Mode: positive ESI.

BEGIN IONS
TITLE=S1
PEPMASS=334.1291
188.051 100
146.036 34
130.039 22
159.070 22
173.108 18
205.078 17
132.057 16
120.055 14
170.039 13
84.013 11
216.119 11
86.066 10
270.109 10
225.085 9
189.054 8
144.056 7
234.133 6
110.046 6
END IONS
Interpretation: Small ions: 130.039 C7H4N3+, 120.055 C6H6N3+. Elutes at 2.0 min.

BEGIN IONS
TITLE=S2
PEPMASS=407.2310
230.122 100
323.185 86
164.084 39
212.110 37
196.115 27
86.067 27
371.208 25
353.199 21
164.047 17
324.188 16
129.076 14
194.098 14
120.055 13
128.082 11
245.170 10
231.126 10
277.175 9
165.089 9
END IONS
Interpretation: Mass differences fit 2 H2O to 371.208, 3 H2O to 353.199. Small ions: 128.082 C5H10N3O+, 120.055 C6H6N3+. Elutes at 2.0 min.

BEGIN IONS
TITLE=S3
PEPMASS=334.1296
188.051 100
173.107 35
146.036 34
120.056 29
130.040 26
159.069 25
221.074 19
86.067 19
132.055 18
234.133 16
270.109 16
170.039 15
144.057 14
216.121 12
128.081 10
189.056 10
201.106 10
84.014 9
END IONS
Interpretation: Small ions: 173.107 C11H13N2+, 132.055 C7H6N3+, 130.040 C7H4N3+, 128.081 C5H10N3O+, 120.056 C6H6N3+. Elutes at 2.0 min.

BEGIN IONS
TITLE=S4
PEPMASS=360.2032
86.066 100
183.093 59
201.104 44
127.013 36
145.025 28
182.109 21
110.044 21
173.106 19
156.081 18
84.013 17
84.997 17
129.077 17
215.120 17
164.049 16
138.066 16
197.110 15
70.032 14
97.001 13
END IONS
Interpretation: Small ions: 156.081 C11H10N+. Elutes at 2.0 min.

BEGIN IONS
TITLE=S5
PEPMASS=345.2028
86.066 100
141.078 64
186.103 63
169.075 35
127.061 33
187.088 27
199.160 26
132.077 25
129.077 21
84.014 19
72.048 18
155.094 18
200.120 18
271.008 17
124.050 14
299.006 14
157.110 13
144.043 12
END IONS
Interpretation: Small ions: 124.050 C5H6N3O+. Elutes at 2.0 min.

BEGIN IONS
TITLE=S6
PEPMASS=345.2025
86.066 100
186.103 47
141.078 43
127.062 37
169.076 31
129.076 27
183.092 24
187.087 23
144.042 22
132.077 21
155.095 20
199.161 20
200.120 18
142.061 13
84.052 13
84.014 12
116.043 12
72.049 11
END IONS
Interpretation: Small ions: 142.061 C5H8N3O2+. Elutes at 2.1 min.

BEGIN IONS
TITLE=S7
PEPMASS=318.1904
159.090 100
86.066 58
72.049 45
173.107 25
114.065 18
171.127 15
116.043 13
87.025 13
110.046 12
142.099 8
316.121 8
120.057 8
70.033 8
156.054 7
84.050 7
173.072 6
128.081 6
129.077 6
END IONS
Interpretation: Small ions: 173.107 C11H13N2+, 128.081 C5H10N3O+. Elutes at 2.1 min.

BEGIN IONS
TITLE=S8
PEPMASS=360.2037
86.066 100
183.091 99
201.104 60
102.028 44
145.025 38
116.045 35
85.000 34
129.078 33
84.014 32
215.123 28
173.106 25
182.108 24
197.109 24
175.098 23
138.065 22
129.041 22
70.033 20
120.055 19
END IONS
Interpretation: Small ions: 120.055 C6H6N3+. Elutes at 2.1 min.

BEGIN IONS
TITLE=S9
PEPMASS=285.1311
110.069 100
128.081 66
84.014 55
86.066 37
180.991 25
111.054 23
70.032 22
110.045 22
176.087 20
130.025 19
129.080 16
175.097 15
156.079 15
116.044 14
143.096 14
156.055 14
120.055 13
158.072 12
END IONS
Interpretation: Small ions: 128.081 C5H10N3O+. Elutes at 2.1 min.

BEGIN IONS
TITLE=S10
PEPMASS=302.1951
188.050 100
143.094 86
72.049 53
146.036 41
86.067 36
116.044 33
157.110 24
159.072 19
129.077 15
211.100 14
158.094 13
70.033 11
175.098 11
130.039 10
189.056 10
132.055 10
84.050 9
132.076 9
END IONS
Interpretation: No confident match or formula. Elutes at 2.1 min.

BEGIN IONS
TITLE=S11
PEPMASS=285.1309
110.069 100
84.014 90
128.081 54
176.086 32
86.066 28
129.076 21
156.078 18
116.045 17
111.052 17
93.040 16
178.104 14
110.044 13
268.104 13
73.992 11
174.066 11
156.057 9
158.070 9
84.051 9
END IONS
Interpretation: Mass differences fit NH3 to 268.104. Small ions: 128.081 C5H10N3O+. Elutes at 2.1 min.

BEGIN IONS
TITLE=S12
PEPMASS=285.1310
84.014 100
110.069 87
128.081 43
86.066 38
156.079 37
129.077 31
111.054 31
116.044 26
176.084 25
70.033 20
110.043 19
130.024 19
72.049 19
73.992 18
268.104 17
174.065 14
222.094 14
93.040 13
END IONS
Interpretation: Mass differences fit NH3 to 268.104. Small ions: 128.081 C5H10N3O+. Elutes at 2.2 min.

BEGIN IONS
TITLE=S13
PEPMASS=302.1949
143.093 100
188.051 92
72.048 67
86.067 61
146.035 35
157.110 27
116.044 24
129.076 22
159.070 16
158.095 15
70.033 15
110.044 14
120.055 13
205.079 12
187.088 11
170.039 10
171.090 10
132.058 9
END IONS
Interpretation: Small ions: 120.055 C6H6N3+. Elutes at 2.2 min.

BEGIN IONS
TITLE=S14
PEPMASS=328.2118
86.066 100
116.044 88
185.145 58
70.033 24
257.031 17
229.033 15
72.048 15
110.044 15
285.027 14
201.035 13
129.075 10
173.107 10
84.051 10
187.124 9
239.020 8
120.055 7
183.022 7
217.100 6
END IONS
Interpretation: Small ions: 173.107 C11H13N2+, 120.055 C6H6N3+. Elutes at 2.2 min.

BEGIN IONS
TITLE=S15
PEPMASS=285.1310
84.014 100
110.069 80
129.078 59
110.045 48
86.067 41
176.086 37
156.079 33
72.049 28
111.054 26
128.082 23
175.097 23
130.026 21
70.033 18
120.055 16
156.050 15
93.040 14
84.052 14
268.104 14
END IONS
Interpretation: Mass differences fit NH3 to 268.104. Small ions: 120.055 C6H6N3+. Elutes at 2.2 min.

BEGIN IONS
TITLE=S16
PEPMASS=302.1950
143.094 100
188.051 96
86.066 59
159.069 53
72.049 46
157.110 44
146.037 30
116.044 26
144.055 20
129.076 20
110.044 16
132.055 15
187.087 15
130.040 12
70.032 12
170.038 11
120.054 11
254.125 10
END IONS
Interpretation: No annotation. Elutes at 2.2 min.

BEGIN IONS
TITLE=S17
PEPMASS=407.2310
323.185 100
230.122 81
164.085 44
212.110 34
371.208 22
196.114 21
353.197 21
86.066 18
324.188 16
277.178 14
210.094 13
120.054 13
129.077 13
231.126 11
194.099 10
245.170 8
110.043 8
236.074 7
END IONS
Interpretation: Mass differences fit 2 H2O to 371.208, 3 H2O to 353.197. Elutes at 2.3 min.

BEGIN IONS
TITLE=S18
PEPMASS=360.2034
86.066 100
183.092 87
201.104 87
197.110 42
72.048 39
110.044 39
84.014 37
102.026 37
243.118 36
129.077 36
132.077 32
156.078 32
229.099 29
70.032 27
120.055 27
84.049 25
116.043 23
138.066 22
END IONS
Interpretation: Small ions: 138.066 C6H8N3O+, 120.055 C6H6N3+. Elutes at 2.4 min.

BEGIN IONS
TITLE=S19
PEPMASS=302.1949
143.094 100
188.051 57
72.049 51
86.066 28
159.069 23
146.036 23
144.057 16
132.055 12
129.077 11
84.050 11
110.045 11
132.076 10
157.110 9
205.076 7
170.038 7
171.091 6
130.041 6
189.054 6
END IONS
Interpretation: Small ions: 171.091 C11H11N2+. Elutes at 2.4 min.

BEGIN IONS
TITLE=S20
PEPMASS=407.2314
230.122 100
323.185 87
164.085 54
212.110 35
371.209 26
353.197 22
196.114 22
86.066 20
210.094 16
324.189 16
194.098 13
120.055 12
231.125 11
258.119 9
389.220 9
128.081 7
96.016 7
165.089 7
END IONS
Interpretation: Mass differences fit 2 H2O to 371.209, 3 H2O to 353.197. Small ions: 128.081 C5H10N3O+. Elutes at 2.4 min.

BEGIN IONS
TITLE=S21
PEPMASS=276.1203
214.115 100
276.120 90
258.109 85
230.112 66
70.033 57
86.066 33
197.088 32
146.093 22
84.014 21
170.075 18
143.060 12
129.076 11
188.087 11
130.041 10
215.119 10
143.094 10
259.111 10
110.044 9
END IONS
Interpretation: Mass differences fit H2O to 258.109. Small ions: 143.060 C9H7N2+. Elutes at 2.4 min.

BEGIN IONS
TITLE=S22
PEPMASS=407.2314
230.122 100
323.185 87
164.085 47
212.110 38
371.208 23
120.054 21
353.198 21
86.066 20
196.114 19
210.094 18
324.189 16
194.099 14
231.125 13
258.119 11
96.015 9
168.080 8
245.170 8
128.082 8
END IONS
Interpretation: Mass differences fit 2 H2O to 371.208, 3 H2O to 353.198. Small ions: 128.082 C5H10N3O+. Elutes at 2.4 min.

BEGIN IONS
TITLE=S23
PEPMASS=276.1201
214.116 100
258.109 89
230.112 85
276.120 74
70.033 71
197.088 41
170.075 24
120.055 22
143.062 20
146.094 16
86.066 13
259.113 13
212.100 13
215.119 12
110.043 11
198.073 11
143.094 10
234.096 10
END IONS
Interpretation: Mass differences fit H2O to 258.109, C6H6 to 198.073. Small ions: 120.055 C6H6N3+. Elutes at 2.5 min.

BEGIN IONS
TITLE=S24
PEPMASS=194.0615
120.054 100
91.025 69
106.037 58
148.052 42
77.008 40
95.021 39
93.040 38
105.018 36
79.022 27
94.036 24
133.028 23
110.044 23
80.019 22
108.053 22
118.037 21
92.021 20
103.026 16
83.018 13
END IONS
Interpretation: Unassigned. Elutes at 2.5 min.

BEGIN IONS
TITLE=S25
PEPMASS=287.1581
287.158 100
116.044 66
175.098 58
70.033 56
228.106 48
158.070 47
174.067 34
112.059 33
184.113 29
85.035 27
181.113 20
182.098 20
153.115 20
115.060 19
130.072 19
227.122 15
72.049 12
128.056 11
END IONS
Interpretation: Unassigned. Elutes at 2.5 min.

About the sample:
Source given for the study: Several mushrooms species
MS platform: impact HD
Extract: methanol
Setting: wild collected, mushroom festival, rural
Material: mushroom fruiting body tissue
Project: Mount Pisgah Mushrooms 2019 Samples
MassIVE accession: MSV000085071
